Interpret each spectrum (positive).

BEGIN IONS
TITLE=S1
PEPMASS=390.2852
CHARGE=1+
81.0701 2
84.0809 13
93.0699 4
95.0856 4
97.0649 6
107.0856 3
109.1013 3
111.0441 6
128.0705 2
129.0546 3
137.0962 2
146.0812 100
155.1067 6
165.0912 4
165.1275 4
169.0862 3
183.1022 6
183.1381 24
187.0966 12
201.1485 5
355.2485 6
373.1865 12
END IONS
Tentative composition C20H40NO6+. Observed at 9.1 min.
Peaks:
355.2485 C20H35O5+
201.1485 C11H21O3+
187.0966 C9H15O4+
183.1381 C11H19O2+
183.1022 C10H15O3+
165.1275 C11H17O+
155.1067 C9H15O2+
111.0441 C6H7O2+
97.0649 C6H9O+

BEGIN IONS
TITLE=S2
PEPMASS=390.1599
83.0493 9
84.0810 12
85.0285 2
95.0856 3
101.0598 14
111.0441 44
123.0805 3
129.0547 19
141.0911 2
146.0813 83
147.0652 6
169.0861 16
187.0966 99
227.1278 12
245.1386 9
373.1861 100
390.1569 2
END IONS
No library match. Formula: undetermined. Low-mass fragments fit 169.0861 C9H13O3+, 147.0652 C6H11O4+, 146.0813 C6H12NO3+, 129.0547 C6H9O3+, 111.0441 C6H7O2+, 101.0598 C5H9O2+, 84.0810 C5H10N+, 83.0493 C5H7O+. Observed at 9.1 min.

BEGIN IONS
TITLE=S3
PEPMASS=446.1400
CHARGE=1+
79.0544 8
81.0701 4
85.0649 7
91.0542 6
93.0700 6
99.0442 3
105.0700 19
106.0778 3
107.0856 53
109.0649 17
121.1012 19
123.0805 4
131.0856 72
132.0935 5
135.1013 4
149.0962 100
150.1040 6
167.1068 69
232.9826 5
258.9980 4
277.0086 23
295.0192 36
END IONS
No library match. Formula: undetermined. Low-mass fragments fit 167.1068 C10H15O2+, 149.0962 C10H13O+, 131.0856 C10H11+, 121.1012 C9H13+, 109.0649 C7H9O+, 107.0856 C8H11+, 105.0700 C8H9+, 93.0700 C7H9+, 91.0542 C7H7+, 85.0649 C5H9O+, 79.0544 C6H7+. Observed at 9.0 min.

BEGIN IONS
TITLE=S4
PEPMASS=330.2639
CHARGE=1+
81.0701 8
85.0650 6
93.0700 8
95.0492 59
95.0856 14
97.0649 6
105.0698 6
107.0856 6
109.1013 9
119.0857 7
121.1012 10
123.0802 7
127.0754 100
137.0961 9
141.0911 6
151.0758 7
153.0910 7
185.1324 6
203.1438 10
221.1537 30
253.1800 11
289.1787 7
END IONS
C18H36NO4+; most likely C18H32O4 as [M+NH4]+. No structure assigned. Observed at 9.1 min.
Peaks:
253.1800 C15H25O3+
153.0910 C9H13O2+
151.0758 C9H11O2+
141.0911 C8H13O2+
137.0961 C9H13O+
127.0754 C7H11O2+
123.0802 C8H11O+
121.1012 C9H13+
119.0857 C9H11+
109.1013 C8H13+
107.0856 C8H11+
105.0698 C8H9+
97.0649 C6H9O+
95.0856 C7H11+
95.0492 C6H7O+
93.0700 C7H9+
85.0650 C5H9O+
81.0701 C6H9+

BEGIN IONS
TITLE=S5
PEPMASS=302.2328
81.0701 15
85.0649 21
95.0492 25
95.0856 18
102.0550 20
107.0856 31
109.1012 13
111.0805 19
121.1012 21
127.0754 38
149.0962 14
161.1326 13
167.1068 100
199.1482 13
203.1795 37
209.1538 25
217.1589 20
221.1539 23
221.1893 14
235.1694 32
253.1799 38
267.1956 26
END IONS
Ion formula C16H32NO4+; adduct and structure open. Observed at 8.9 min.
Peaks:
267.1956 C16H27O3+
253.1799 C15H25O3+
235.1694 C15H23O2+
221.1893 C15H25O+
221.1539 C14H21O2+
217.1589 C15H21O+
209.1538 C13H21O2+
203.1795 C15H23+
199.1482 C15H19+
161.1326 C12H17+
149.0962 C10H13O+
127.0754 C7H11O2+
121.1012 C9H13+
111.0805 C7H11O+
109.1012 C8H13+
107.0856 C8H11+
95.0856 C7H11+
95.0492 C6H7O+
85.0649 C5H9O+
81.0701 C6H9+

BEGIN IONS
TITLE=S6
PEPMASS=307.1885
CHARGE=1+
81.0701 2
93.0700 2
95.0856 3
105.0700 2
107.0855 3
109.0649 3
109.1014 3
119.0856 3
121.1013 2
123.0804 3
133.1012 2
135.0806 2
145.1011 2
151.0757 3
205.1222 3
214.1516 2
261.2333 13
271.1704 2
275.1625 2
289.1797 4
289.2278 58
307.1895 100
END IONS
Ion formula C16H28NaO4+; adduct and structure open. Another ion of the same compound would help confirm this. Observed at 9.0 min.

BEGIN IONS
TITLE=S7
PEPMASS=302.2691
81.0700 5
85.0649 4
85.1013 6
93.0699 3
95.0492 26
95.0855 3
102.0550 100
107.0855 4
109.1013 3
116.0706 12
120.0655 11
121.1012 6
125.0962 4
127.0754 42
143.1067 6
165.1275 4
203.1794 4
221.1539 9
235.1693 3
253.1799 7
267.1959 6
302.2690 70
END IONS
[M+H]+ of C17H35NO3; probably CCCCCCCCCCCCCNC(C(=O)O)C(C)O or a near isomer. Observed at 9.1 min.
Peaks:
302.2690 C17H36NO3+ precursor
203.1794 C15H23+
143.1067 C8H15O2+
127.0754 C7H11O2+
121.1012 C9H13+
120.0655 C4H10NO3+
116.0706 C5H10NO2+
107.0855 C8H11+
102.0550 C4H8NO2+
95.0492 C6H7O+
85.1013 C6H13+
85.0649 C5H9O+
81.0700 C6H9+
Possible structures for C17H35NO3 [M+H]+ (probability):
CCCCCCCCCCCCCNC(C(=O)O)C(C)O 22%
none of these 78%

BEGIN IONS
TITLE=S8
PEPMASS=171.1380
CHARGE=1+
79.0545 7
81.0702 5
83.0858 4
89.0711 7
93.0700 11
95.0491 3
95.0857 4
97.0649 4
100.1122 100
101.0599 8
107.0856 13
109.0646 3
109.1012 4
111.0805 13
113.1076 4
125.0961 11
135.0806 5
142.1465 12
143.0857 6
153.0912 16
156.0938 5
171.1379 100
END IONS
C10H19O2+; most likely C10H18O2 as [M+H]+. No structure assigned. Observed at 8.9 min.

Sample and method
Source given for the study: environmental samples
Mass spectrometer: Q Exactive
Study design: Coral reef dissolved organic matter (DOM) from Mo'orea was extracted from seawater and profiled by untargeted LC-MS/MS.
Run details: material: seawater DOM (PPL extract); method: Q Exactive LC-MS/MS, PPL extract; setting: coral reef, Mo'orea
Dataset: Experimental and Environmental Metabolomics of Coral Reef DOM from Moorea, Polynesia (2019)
